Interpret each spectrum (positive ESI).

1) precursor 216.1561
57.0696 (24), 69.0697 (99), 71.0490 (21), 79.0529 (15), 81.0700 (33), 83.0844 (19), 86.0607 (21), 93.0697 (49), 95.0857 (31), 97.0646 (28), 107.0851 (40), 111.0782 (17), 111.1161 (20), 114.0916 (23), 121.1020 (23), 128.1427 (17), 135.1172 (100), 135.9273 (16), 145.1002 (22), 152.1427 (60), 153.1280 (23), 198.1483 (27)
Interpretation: Neutral losses: CH2O2 + H2O to 152.1427. RT 387 s.

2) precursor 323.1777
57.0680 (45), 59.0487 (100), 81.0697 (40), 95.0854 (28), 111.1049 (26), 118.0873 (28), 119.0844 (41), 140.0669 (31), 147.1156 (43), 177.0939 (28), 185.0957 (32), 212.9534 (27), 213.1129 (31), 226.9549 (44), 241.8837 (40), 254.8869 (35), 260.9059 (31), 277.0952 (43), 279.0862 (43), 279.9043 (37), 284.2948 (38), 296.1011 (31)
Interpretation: By mass alone: 95.0854 C7H11+, 81.0697 C6H9+, 59.0487 C3H7O+. RT 451 s.

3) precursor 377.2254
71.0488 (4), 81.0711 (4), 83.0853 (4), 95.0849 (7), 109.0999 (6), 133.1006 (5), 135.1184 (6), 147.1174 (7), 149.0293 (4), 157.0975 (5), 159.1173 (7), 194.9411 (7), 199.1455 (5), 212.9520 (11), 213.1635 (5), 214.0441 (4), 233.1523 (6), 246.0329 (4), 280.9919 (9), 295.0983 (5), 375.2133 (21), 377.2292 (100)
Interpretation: By mass alone: 159.1173 C12H15+, 147.1174 C11H15+, 133.1006 C10H13+, 95.0849 C7H11+, 83.0853 C6H11+. RT 455 s.

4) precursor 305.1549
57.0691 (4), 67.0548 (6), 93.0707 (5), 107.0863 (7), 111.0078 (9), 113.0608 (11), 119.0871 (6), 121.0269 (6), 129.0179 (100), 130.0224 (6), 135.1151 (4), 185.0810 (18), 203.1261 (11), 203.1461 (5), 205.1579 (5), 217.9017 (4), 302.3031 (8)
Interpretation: By mass alone: 107.0863 C8H11+, 67.0548 C5H7+. RT 471 s.

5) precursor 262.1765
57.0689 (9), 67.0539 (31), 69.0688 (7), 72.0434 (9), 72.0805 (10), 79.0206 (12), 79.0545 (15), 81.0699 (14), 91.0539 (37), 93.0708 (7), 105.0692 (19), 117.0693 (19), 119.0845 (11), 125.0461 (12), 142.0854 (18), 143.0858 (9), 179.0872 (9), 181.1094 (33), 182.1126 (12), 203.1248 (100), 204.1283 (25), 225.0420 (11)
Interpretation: By mass alone: 81.0699 C6H9+, 79.0545 C6H7+, 72.0805 C4H10N+, 72.0434 C3H6NO+, 67.0539 C5H7+, 57.0689 C4H9+. RT 518 s.

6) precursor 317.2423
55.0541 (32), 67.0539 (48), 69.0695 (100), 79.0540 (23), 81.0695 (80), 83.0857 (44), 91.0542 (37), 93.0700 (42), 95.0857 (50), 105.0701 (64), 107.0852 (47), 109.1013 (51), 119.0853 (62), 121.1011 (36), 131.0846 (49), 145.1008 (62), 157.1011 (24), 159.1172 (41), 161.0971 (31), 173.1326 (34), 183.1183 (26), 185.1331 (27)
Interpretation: By mass alone: 109.1013 C8H13+, 107.0852 C8H11+, 105.0701 C8H9+, 95.0857 C7H11+, 93.0700 C7H9+, 91.0542 C7H7+, 83.0857 C6H11+, 81.0695 C6H9+, 79.0540 C6H7+, 69.0695 C5H9+, 67.0539 C5H7+, 55.0541 C4H7+. Ranked ion formulas (unconfirmed): C16H33N2O4+, score 0.20. RT 594 s.

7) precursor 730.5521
184.0743 (1), 369.2415 (1, C24H33O3+), 387.2869 (4, C25H39O3+), 388.2915 (1), 428.3392 (1, C24H46NO5+), 446.3461 (1, C24H48NO6+), 502.3522 (2, C30H48NO5+), 520.3646 (1, C30H50NO6+), 625.4778 (1), 730.5629 (100, precursor)
Interpretation: Best ion formula, uncertain: C44H76NO7+. RT 627 s.

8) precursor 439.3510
81.0693 (93, C6H9+), 95.0855 (28, C7H11+), 109.1014 (17, C8H13+), 133.1013 (34, C10H13+), 135.1159 (24, C10H15+), 137.1319 (100, C10H17+), 149.1326 (25, C11H17+), 161.1320 (27, C12H17+), 179.1435 (24, C12H19O+), 201.1637 (21, C15H21+), 203.1783 (26, C15H23+), 217.1595 (30, C15H21O+), 217.1949 (46, C16H25+), 235.1691 (58, C15H23O2+), 241.1945 (22, C18H25+ (C12H22O2 lost)), 251.1814 (23), 253.1947 (18, C19H25+ (C11H22O2 lost)), 267.2114 (24, C20H27+ (C10H20O2 lost)), 269.1907 (18, C19H25O+ (C11H22O lost)), 287.2018 (46, C19H27O2+ (C11H20 lost)), 403.3403 (19), 421.3456 (28, C30H45O+ (H2O lost))
Interpretation: Best ion formula, uncertain: C30H47O2+. This scan alone may not settle the call. (p = 0.63). RT 662 s.

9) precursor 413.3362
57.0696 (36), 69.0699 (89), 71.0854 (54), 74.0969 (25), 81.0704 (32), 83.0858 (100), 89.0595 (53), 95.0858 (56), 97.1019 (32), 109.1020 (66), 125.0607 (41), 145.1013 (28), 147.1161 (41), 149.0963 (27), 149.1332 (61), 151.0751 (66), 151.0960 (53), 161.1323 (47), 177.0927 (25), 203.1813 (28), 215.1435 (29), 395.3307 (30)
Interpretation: By mass alone: 161.1323 C12H17+, 149.1332 C11H17+, 149.0963 C10H13O+, 147.1161 C11H15+, 145.1013 C11H13+, 109.1020 C8H13+, 97.1019 C7H13+, 95.0858 C7H11+, 89.0595 C4H9O2+, 83.0858 C6H11+, 81.0704 C6H9+, 74.0969 C4H12N+, 71.0854 C5H11+, 69.0699 C5H9+, 57.0696 C4H9+. RT 683 s.

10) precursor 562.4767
67.0536 (12, C5H7+), 81.0698 (100, C6H9+), 83.0861 (14, C6H11+), 95.0857 (41, C7H11+), 109.1015 (29, C8H13+), 123.1168 (28, C9H15+), 135.1168 (14, C10H15+), 145.1007 (13, C11H13+), 147.1169 (13, C11H15+), 159.1171 (15, C12H15+), 179.1796 (29, C13H23+), 231.2113 (14, C17H27+), 252.2323 (76, C16H30NO+), 253.2356 (15), 257.2266 (62, C19H29+), 260.2367 (20, C18H30N+), 266.2468 (13, C17H32NO+), 274.2535 (55, C19H32N+), 275.2359 (20, C19H31O+), 292.2651 (12), 348.2913 (13, C22H38NO2+), 526.4647 (16)
Interpretation: Tentatively the lipid Cer 35:4;O3 (C35H63NO4, [M+H]+). (p = 0.58). RT 687 s.

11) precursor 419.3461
57.0693 (7, C4H9+), 71.0847 (7, C5H11+), 85.1014 (4, C6H13+), 141.0545 (7, C7H9O3+), 149.0224 (12), 153.0545 (100, C8H9O3+), 154.0585 (5), 217.1583 (6, C15H21O+)
Interpretation: Best ion formula, uncertain: C27H47O3+. (p = 0.86). RT 699 s.

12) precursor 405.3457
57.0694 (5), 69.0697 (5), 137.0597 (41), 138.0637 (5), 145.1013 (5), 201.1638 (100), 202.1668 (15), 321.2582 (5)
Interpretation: By mass alone: 145.1013 C11H13+. Ranked ion formulas (unconfirmed): C25H45N2O2+, score 0.28. RT 705 s.

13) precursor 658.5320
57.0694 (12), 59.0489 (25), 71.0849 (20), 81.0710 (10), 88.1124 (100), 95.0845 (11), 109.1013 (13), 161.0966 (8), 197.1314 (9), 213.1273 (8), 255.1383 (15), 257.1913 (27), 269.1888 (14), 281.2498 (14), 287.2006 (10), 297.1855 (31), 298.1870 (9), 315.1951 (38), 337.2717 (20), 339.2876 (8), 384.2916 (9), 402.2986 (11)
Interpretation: By mass alone: 109.1013 C8H13+, 88.1124 C5H14N+, 71.0849 C5H11+, 59.0489 C3H7O+, 57.0694 C4H9+. RT 731 s.

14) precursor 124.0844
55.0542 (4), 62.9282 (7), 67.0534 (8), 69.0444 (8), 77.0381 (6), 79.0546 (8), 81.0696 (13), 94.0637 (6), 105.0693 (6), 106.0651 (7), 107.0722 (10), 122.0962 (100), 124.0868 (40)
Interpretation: By mass alone: 67.0534 C5H7+. RT 943 s.

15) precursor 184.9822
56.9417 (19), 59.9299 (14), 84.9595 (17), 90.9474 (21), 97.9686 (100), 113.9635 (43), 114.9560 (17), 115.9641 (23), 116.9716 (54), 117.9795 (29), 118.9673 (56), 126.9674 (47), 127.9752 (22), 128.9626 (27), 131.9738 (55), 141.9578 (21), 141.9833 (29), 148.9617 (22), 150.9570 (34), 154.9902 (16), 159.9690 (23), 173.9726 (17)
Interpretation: Likely inorganic or metal-containing ion. (p = 0.65). RT 954 s.

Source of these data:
Source: Taonia atomaria
Mass spectrometer: LCMS q-Tof
Preparation in this study: Fronds dipped 5 s in methanol; UHPLC (Kinetex phenylhexyl) with Bruker QToF Impact II, positive ESI; XCMS processing.
Material: algal surface extract
Extract: methanol, 5 s dip
Study: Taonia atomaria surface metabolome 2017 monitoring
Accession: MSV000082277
